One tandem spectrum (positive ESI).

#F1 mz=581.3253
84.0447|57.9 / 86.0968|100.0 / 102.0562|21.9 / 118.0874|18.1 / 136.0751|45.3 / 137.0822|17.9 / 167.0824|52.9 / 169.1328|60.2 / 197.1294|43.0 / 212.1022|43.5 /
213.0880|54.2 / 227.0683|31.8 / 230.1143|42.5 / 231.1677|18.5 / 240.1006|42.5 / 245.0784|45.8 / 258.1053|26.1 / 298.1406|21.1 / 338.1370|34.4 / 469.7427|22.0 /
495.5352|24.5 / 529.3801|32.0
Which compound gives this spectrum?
Low-mass fragments fit 86.0968 C5H12N+, 84.0447 C4H6NO+. No formula scored well. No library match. It comes off at 3.3 min.

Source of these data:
Species: Prevotella disiens
Instrument: maXis
Time: 72 h anaerobic incubation
Method: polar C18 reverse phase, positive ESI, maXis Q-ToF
Material: bacterial culture
Strain: Prevotella disiens DNF00882
Extract: methanol
Medium: fecal culture medium with bile salts
Title: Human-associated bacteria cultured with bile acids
